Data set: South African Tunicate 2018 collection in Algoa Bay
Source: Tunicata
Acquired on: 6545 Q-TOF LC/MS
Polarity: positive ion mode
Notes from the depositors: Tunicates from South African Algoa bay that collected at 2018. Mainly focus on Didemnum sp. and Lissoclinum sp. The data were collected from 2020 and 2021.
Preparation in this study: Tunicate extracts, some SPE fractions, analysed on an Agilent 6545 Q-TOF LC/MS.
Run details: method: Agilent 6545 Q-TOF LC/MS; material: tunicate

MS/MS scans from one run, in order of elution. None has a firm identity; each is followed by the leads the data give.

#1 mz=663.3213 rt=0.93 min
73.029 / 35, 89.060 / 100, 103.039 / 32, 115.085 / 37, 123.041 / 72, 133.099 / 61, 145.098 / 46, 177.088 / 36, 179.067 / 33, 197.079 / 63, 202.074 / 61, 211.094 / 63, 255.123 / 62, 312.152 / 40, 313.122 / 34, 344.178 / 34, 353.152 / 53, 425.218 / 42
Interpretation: By mass alone: 103.039 C4H7O3+, 89.060 C4H9O2+, 73.029 C3H5O2+.

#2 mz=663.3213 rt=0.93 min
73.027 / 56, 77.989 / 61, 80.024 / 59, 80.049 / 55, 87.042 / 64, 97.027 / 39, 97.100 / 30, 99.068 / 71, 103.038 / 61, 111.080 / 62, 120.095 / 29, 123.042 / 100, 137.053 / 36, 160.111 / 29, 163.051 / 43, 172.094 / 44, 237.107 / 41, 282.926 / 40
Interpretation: By mass alone: 97.100 C7H13+, 80.049 C5H6N+, 80.024 C3H2N3+.

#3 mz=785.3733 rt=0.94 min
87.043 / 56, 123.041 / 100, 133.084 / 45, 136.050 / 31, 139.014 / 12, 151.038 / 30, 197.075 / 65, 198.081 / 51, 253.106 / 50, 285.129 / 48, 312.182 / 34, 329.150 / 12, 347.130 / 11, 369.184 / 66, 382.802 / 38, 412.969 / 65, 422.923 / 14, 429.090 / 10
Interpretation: By mass alone: 139.014 C5H3N2O3+, 87.043 C4H7O2+.
